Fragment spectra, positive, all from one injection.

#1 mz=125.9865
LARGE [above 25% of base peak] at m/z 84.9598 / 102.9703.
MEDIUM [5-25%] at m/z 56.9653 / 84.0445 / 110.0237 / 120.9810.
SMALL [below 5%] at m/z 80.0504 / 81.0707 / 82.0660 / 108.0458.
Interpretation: Reads as calcium adduct ion (CaC3H4NO2+). Confidence 0.65. Retention 3.6 min.

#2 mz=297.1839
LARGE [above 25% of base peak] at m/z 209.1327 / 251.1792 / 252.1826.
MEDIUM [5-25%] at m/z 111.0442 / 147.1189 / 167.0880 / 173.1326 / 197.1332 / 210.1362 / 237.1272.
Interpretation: Losses from the precursor: CH2O2 to 251.1792. Ranked ion formulas (unconfirmed): C20H25O2+ (62% of fragment height). Under C20H25O2+: assigned ions: 251.1792 C19H23+, 237.1272 C17H17O+, 209.1327 C16H17+, 197.1332 C15H17+, 173.1326 C13H17+, 111.0442 C6H7O2+. Retention 3.6 min.

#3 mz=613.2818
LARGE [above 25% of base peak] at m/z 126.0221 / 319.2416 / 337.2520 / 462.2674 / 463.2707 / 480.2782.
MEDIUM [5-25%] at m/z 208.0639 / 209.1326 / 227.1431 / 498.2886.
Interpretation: Tentatively 3-Sulfocholyltaurine, CC(CCC(=O)NCCS(=O)(=O)O)C1CCC2C3C(O)CC4CC(OS(=O)(=O)O)CCC4(C)C3CC(O)C12C or a related isomer (C26H45NO10S2, [M+NH4]+). Likely class: Steroids and steroid derivatives. Confidence 0.52. Retention 3.6 min.
Assigned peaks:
126.0221 = C2H8NO3S+
208.0639 = C7H14NO4S+
227.1431 = C16H19O+
498.2886 = C23H48NO6S2+
Candidates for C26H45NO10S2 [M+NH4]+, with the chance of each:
3-Sulfocholyltaurine, CC(CCC(=O)NCCS(=O)(=O)O)C1CCC2C3C(O)CC4CC(OS(=O)(=O)O)CCC4(C)C3CC(O)C12C, p=0.28
CC(CCC(=O)NCCS(=O)(=O)O)C1CCC2C3C(OS(=O)(=O)O)CC4CC(O)CCC4(C)C3CC(O)C12C, p=0.14
CC(CCC(=O)NCCS(=O)(=O)O)C1CCC2C3C(O)CC4CC(O)CCC4(C)C3CC(OS(=O)(=O)O)C12C (in silico), p=0.03
other, p=0.55

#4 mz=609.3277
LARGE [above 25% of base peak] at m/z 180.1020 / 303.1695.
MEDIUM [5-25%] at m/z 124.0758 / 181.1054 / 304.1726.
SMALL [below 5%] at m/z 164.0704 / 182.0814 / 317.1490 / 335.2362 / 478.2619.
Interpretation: C33H45N4O7+; most likely C33H44N4O7 as [M+H]+. No structure assigned. Likely class: Tetrapyrroles and derivatives. Confidence 0.87. Retention 3.6 min.
Assigned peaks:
124.0758 = C7H10NO+
180.1020 = C10H14NO2+
303.1695 = C17H23N2O3+
Candidates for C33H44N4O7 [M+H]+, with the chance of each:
CCC1=C(C)C(Cc2[nH]c(Cc3[nH]c(CC4NC(=O)C(C)=C4CCO)c(C)c3CCC(=O)O)c(CCC(=O)O)c2C)NC1=O, p=0.30
CC=C1C(=O)NC(Cc2[nH]c(Cc3[nH]c(=CC4NC(=O)C(C)C4CC)c(=CO)c3CCC(=O)O)c(CCC(=O)O)c2C)C1C, p=0.04
CCC1C(=O)NC(Cc2[nH]c(Cc3[nH]c(C=C4NC(=O)C(C)C4CC)c(C)c3CCC(=O)O)c(CCC(=O)O)c2C)C1=CO, p=0.04
other, p=0.62

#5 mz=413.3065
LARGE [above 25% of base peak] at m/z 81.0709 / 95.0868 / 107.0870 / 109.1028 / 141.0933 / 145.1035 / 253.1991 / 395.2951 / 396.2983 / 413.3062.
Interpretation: Ion formula C27H41O3+; adduct and structure open. A better scan would help confirm this. Some main peaks are unassigned, so the spectrum may be mixed. Retention 3.6 min.

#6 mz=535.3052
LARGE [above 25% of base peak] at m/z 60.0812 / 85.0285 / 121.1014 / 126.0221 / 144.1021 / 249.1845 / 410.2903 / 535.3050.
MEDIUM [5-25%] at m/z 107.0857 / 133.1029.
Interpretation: C25H47N2O8S+; most likely C25H46N2O8S as [M+H]+. No structure assigned. Confidence 0.83. Retention 3.6 min.
Assigned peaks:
60.0812 = C3H10N+
85.0285 = C4H5O2+
107.0857 = C8H11+
121.1014 = C9H13+
126.0221 = C2H8NO3S+
144.1021 = C7H14NO2+
249.1845 = C16H25O2+
535.3050 = C25H47N2O8S+ (precursor)
Candidates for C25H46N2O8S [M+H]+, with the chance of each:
C[N+](C)(C)CC(CC(=O)[O-])OC(=O)CCCCCCCC=CCCCCCC(=O)NCCS(=O)(=O)O (in silico), p=0.18
other, p=0.82

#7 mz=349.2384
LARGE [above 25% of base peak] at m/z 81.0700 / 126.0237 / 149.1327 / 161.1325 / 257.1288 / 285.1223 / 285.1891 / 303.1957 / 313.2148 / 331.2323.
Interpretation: C21H33O4+; most likely C21H32O4 as [M+H]+. No structure assigned. Retention 3.6 min.

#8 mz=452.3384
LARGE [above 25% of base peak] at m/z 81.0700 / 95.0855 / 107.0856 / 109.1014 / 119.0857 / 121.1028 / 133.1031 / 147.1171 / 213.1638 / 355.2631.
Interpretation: Tentative composition C26H46NO5+. Likely class: Steroids and steroid derivatives. Confidence 0.74. Retention 3.6 min.
Assigned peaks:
81.0700 = C6H9+
95.0855 = C7H11+
107.0856 = C8H11+
109.1014 = C8H13+
119.0857 = C9H11+
147.1171 = C11H15+
213.1638 = C16H21+
355.2631 = C24H35O2+ (loss of C2H11NO3)

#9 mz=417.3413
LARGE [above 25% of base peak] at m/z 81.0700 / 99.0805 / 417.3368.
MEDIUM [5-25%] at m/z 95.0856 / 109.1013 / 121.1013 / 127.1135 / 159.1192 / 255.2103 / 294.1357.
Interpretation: By mass alone: 121.1013 C9H13+, 109.1013 C8H13+, 95.0856 C7H11+, 81.0700 C6H9+. Retention 3.7 min.

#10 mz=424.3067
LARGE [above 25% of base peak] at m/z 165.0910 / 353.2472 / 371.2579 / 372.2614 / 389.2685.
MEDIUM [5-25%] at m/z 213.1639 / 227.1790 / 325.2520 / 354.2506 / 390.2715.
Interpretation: Likely 3-alpha-7-beta-12-keto, CC(CCC(=O)O)C1CCC2C3C(O)CC4CC(O)CCC4(C)C3CC(=O)C12C or a close isomer (C24H38O5, [M+NH4]+). Likely class: Steroids and steroid derivatives. Confidence 0.85. Retention 3.7 min.
Assigned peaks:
165.0910 = C10H13O2+
213.1639 = C16H21+
227.1790 = C17H23+
325.2520 = C23H33O+ (loss of CH9NO4)
353.2472 = C24H33O2+ (loss of H9NO3)
371.2579 = C24H35O3+ (loss of 2 H2O + NH3)
389.2685 = C24H37O4+ (loss of H2O + NH3)
Candidates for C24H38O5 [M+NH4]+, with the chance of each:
3-alpha-7-beta-12-keto, CC(CCC(=O)O)C1CCC2C3C(O)CC4CC(O)CCC4(C)C3CC(=O)C12C, p=0.47
CC(CCC(=O)O)C1CCC2C3C(=O)C(O)C4CC(O)CCC4(C)C3CCC12C, p=0.05
3alpha,12beta-Dihydroxy-11-oxo-5beta-cholan-24-oic Acid, CC(CCC(=O)O)C1CCC2C3CCC4CC(O)CCC4(C)C3C(=O)C(O)C12C, p=0.04
CC(CCC(=O)O)C1CCC2C3OC(=O)CC4CC(O)CCC4(C)C3CCC12C, p=0.03
CC(CCC(=O)O)C1CC(=O)C2C3CCC4CC(O)CCC4(C)C3CC(O)C12C, p=0.03
other, p=0.38

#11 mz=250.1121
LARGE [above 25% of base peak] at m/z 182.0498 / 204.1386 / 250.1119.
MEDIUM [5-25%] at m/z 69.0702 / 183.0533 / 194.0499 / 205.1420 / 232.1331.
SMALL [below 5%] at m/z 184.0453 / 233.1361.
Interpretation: Tentatively N-(3-methylbut-2-enyl)-2-methylsulfanyl-7H-purin-6-amine, CSc1nc(NCC=C(C)C)c2[nH]cnc2n1 (C11H15N5S, [M+H]+). Likely class: Imidazopyrimidines. Confidence 0.69. Retention 3.7 min.
Assigned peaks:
69.0702 = C5H9+
182.0498 = C6H8N5S+ (loss of C5H8)
194.0499 = C7H8N5S+ (loss of C4H8)
250.1119 = C11H16N5S+ (precursor)
Candidates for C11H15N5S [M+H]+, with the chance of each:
N-(3-methylbut-2-enyl)-2-methylsulfanyl-7H-purin-6-amine, CSc1nc(NCC=C(C)C)c2[nH]cnc2n1, p=0.69
other, p=0.31

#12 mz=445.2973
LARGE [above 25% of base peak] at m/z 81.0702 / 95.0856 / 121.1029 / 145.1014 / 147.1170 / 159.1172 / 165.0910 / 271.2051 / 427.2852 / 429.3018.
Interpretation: Ion formula C27H41O5+; adduct and structure open. A better scan would help confirm this. Confidence 0.98. Retention 3.7 min.
Assigned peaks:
81.0702 = C6H9+
95.0856 = C7H11+
145.1014 = C11H13+
147.1170 = C11H15+
159.1172 = C12H15+
165.0910 = C10H13O2+
271.2051 = C19H27O+
427.2852 = C27H39O4+ (loss of H2O)
Candidates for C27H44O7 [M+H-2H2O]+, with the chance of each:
Ecdysterone, CC(C)(O)CCC(O)C(C)(O)C1CCC2(O)C3=CC(=O)C4CC(O)C(O)CC4(C)C3CCC12C, p=0.14
other, p=0.86

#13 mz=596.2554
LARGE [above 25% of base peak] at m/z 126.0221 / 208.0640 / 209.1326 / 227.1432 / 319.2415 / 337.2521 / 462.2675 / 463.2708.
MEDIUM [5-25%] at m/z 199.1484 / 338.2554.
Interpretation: Tentatively 3-Sulfocholyltaurine, CC(CCC(=O)NCCS(=O)(=O)O)C1CCC2C3C(O)CC4CC(OS(=O)(=O)O)CCC4(C)C3CC(O)C12C or a related isomer (C26H45NO10S2, [M+H]+). Likely class: Steroids and steroid derivatives. Confidence 0.52. Retention 3.7 min.
Assigned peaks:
126.0221 = C2H8NO3S+
199.1484 = C15H19+
208.0640 = C7H14NO4S+
209.1326 = C16H17+
227.1432 = C16H19O+
319.2415 = C24H31+
337.2521 = C24H33O+
Candidates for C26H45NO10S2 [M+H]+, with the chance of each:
3-Sulfocholyltaurine, CC(CCC(=O)NCCS(=O)(=O)O)C1CCC2C3C(O)CC4CC(OS(=O)(=O)O)CCC4(C)C3CC(O)C12C, p=0.40
CC(CCC(=O)NCCS(=O)(=O)O)C1CCC2C3C(OS(=O)(=O)O)CC4CC(O)CCC4(C)C3CC(O)C12C, p=0.13
CC(CCC(=O)NCCS(=O)(=O)O)C1CCC2C3C(OS(=O)(=O)O)C(O)C4CC(O)CCC4(C)C3CCC12C, p=0.06
other, p=0.41

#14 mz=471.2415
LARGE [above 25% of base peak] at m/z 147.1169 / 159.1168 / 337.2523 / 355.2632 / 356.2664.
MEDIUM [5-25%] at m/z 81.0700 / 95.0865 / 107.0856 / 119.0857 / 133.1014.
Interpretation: Tentative composition C24H39O7S+. Likely class: Steroids and steroid derivatives. Confidence 0.74. Retention 3.7 min.
Assigned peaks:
81.0700 = C6H9+
95.0865 = C7H11+
107.0856 = C8H11+
119.0857 = C9H11+
133.1014 = C10H13+
147.1169 = C11H15+
159.1168 = C12H15+

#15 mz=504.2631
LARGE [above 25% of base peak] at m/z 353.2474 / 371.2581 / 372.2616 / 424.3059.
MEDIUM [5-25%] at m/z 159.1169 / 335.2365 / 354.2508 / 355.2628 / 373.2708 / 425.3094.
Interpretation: Tentative composition C24H42NO8S+. Retention 3.7 min.

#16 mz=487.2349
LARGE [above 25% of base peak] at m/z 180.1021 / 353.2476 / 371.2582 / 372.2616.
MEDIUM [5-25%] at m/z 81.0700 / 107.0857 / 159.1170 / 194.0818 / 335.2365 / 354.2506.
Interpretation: Ion formula C24H39O8S+; adduct and structure open. A better scan would help confirm this. Retention 3.7 min.

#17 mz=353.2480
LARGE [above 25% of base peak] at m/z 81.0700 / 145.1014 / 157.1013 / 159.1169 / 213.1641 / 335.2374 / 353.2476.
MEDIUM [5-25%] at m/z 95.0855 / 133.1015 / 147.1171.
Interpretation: Tentative composition C24H33O2+. A better scan would help confirm this. Confidence 0.81. Retention 3.7 min.
Assigned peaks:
81.0700 = C6H9+
95.0855 = C7H11+
133.1015 = C10H13+
145.1014 = C11H13+
147.1171 = C11H15+
157.1013 = C12H13+
159.1169 = C12H15+
213.1641 = C16H21+
335.2374 = C24H31O+ (loss of H2O)
353.2476 = C24H33O2+ (precursor)

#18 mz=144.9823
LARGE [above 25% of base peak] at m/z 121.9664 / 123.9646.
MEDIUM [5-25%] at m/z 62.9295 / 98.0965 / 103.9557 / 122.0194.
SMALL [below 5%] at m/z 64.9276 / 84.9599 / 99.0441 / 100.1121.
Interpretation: Reads as inorganic or metal-containing ion. Confidence 0.80. Retention 3.7 min.

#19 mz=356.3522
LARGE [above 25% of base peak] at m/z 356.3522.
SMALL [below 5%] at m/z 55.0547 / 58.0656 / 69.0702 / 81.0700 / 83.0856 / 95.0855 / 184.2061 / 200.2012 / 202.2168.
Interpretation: Tentative composition C22H46NO2+. Confidence 0.71. Retention 3.7 min.
Assigned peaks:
55.0547 = C4H7+
58.0656 = C3H8N+
69.0702 = C5H9+
81.0700 = C6H9+
83.0856 = C6H11+
95.0855 = C7H11+
184.2061 = C12H26N+
200.2012 = C12H26NO+
202.2168 = C12H28NO+
356.3522 = C22H46NO2+ (precursor)

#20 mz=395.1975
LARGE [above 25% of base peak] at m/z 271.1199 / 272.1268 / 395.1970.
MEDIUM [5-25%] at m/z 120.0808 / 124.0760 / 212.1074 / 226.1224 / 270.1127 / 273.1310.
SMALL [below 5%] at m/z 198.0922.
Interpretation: Tentative composition C23H27N2O4+. Confidence 0.81. Retention 3.7 min.
Assigned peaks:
120.0808 = C8H10N+
124.0760 = C7H10NO+
198.0922 = C13H12NO+
212.1074 = C14H14NO+
226.1224 = C15H16NO+
270.1127 = C16H16NO3+
272.1268 = C16H18NO3+
395.1970 = C23H27N2O4+ (precursor)

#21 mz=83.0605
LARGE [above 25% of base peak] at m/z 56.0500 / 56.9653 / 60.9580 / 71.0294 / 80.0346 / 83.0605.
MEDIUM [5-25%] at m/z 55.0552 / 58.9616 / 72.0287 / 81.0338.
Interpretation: Ion formula C4H7N2+; adduct and structure open. A better scan would help confirm this. Some main peaks are unassigned, so the spectrum may be mixed. Retention 3.7 min.

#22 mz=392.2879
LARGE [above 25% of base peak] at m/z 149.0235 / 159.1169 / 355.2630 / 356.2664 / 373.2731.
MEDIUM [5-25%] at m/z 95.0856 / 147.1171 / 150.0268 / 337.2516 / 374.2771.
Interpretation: Ion formula C24H39O4+; adduct and structure open. Likely class: Steroids and steroid derivatives. What was isolated is the M+1 isotope of that ion. Confidence 0.97. Retention 3.7 min.

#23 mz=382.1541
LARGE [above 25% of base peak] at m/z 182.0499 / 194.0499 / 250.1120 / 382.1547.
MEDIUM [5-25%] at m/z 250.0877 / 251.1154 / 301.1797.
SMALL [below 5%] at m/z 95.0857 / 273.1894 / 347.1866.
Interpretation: [M+H]+ of C16H23N5O4S, probably CSc1nc(NCC=C(C)C)c2ncn(C3OC(CO)C(O)C3O)c2n1. Likely class: Purine nucleosides. Confidence 0.73. Retention 3.7 min.
Assigned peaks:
95.0857 = C7H11+
182.0499 = C6H8N5S+
250.1120 = C11H16N5S+
382.1547 = C16H24N5O4S+ (precursor)
Candidates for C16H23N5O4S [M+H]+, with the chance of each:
CSc1nc(NCC=C(C)C)c2ncn(C3OC(CO)C(O)C3O)c2n1, p=0.73
other, p=0.27

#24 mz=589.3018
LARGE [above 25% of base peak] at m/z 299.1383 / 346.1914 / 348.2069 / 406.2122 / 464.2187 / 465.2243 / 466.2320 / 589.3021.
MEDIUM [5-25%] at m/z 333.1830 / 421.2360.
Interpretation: C33H41N4O6+; most likely C33H40N4O6 as [M+H]+. No structure assigned. Likely class: Tetrapyrroles and derivatives. Confidence 0.86. Retention 3.8 min.
Assigned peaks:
299.1383 = C17H19N2O3+
346.1914 = C22H24N3O+
348.2069 = C22H26N3O+
406.2122 = C24H28N3O3+
465.2243 = C28H33O6+
466.2320 = C26H32N3O5+
589.3021 = C33H41N4O6+ (precursor)
Candidates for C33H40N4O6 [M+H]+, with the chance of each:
CC=C1C(=CC2=NC(=Cc3[nH]c(CC4NC(=O)C(CC)=C4C)c(C)c3CCC(=O)O)C(CCC(=O)O)=C2C)NC(=O)C1C (in silico), p=0.13
other, p=0.87

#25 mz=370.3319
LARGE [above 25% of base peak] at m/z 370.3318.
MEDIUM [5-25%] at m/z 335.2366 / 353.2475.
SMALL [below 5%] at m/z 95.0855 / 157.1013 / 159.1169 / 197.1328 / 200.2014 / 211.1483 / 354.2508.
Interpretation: By mass alone: 159.1169 C12H15+, 157.1013 C12H13+, 95.0855 C7H11+. Retention 3.8 min.

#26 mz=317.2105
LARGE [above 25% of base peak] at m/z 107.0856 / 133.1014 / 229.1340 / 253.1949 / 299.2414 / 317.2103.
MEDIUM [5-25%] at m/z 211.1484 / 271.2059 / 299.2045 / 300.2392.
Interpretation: Ion formula C20H29O3+; adduct and structure open. Retention 3.8 min.

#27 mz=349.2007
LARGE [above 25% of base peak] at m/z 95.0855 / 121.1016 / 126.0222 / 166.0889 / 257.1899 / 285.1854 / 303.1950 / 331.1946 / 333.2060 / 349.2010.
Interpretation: C20H29O5+; most likely C20H28O5 as [M+H]+. No structure assigned. Retention 3.8 min.

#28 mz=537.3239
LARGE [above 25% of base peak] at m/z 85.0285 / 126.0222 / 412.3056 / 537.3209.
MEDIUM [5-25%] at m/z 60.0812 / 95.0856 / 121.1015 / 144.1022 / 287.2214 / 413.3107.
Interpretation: C25H49N2O8S+; most likely C25H48N2O8S as [M+H]+. No structure assigned. A better scan would help confirm this. Confidence 0.80. Retention 3.8 min.
Assigned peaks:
60.0812 = C3H10N+
85.0285 = C4H5O2+
95.0856 = C7H11+
121.1015 = C9H13+
126.0222 = C2H8NO3S+
144.1022 = C7H14NO2+
287.2214 = C16H31O4+
412.3056 = C23H42NO5+
537.3209 = C25H49N2O8S+ (precursor)
Candidates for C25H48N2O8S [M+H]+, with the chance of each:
C[N+](C)(C)CC(CC(=O)[O-])OC(=O)CCCCCCCCCCCCCCC(=O)NCCS(=O)(=O)O (in silico), p=0.15
other, p=0.85

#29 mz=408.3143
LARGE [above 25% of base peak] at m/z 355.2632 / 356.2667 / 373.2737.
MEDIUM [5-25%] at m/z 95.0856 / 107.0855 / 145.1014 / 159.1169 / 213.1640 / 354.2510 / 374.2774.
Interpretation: Tentatively 7alpha-hydroxy-3-oxo-5beta-cholan-24-oate, CC(CCC(=O)O)C1CCC2C3C(O)CC4CC(=O)CCC4(C)C3CCC12C or a related isomer (C24H38O4, [M+NH4]+). Likely class: Steroids and steroid derivatives. A better scan would help confirm this. Confidence 0.59. Retention 3.8 min.
Assigned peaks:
95.0856 = C7H11+
107.0855 = C8H11+
145.1014 = C11H13+
159.1169 = C12H15+
213.1640 = C16H21+
355.2632 = C24H35O2+ (loss of 2 H2O + NH3)
373.2737 = C24H37O3+ (loss of H2O + NH3)
Candidates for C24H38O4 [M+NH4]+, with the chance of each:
Apocholic acid, CC(CCC(=O)O)C1CCC2=C3CCC4CC(O)CCC4(C)C3CC(O)C21C, p=0.28
7alpha-hydroxy-3-oxo-5beta-cholan-24-oate, CC(CCC(=O)O)C1CCC2C3C(O)CC4CC(=O)CCC4(C)C3CCC12C, p=0.09
other, p=0.63

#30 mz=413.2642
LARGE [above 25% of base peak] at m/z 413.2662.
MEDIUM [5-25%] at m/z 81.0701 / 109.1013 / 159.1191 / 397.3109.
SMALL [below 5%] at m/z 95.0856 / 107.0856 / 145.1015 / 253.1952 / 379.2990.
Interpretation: C24H38NaO4+; most likely C24H38O4 as [M+Na]+. No structure assigned. Likely class: Steroids and steroid derivatives. Confidence 0.84. Retention 3.8 min.
Assigned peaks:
81.0701 = C6H9+
95.0856 = C7H11+
107.0856 = C8H11+
109.1013 = C8H13+
145.1015 = C11H13+
253.1952 = C19H25+
413.2662 = C24H38NaO4+ (precursor)
Candidates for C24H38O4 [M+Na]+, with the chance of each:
Apocholic acid, CC(CCC(=O)O)C1CCC2=C3CCC4CC(O)CCC4(C)C3CC(O)C21C, p=0.18
CC(CCC(=O)O)C1CCC2C3CC(=O)C4CC(O)CCC4(C)C3CCC12C, p=0.10
3a,7k-chenodeoxy-cholic-acid, CC(CCC(=O)O)C1CCC2C3C(=O)CC4CC(O)CCC4(C)C3CCC12C, p=0.08
3beta-Hydroxy-11-oxo-5beta-cholan-24-oic Acid, CC(CCC(=O)O)C1CCC2C3CCC4CC(O)CCC4(C)C3C(=O)CC12C, p=0.03
other, p=0.61

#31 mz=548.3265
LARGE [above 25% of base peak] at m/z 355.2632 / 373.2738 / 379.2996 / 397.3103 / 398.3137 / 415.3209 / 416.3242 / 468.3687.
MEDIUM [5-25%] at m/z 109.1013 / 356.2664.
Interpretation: Tentative composition C27H50NO8S+. Confidence 0.64. Retention 3.8 min.
Assigned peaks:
109.1013 = C8H13+
355.2632 = C24H35O2+
373.2738 = C24H37O3+
415.3209 = C24H47O3S+
468.3687 = C27H50NO5+ (loss of SO3)

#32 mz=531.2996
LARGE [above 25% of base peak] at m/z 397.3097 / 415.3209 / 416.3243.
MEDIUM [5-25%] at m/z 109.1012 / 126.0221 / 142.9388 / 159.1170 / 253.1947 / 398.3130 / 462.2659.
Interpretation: C27H47O8S+; most likely C27H46O8S as [M+H]+. No structure assigned. Likely class: Steroids and steroid derivatives. Confidence 0.88. Retention 3.8 min.
Assigned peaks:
109.1012 = C8H13+
159.1170 = C12H15+
253.1947 = C19H25+
415.3209 = C24H47O3S+

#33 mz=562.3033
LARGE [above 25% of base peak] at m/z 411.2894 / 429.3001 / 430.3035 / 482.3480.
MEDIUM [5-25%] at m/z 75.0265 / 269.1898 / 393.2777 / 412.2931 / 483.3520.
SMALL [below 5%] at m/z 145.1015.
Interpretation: Tentative composition C27H48NO9S+. Confidence 0.81. Retention 3.8 min.
Assigned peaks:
75.0265 = C3H7S+
145.1015 = C11H13+
269.1898 = C19H25O+
429.3001 = C24H45O4S+
482.3480 = C27H48NO6+ (loss of SO3)

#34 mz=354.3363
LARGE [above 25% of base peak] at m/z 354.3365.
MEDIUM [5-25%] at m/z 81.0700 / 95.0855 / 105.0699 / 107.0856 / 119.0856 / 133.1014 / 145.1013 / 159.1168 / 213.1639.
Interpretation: By mass alone: 145.1013 C11H13+, 133.1014 C10H13+, 119.0856 C9H11+, 107.0856 C8H11+, 105.0699 C8H9+, 95.0855 C7H11+, 81.0700 C6H9+. Retention 3.8 min.

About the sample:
Organism or sample type: Mus musculus
MS platform: Q-Exactive
Preparation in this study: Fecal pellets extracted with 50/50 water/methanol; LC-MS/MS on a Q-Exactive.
Sample metadata: dose: 4 weeks; setting: On counter; material: feces; treatment: room air control; time: collection 3; genotype: LDLR knockout; latitude and longitude as deposited: 32.84 N, 117.26 W; medium: high-fat diet; cage: 11; extract: 50/50 water/methanol
Title: Mouse Fecal Metabolites
Tags: Mouse, Fecal, Feces
MassIVE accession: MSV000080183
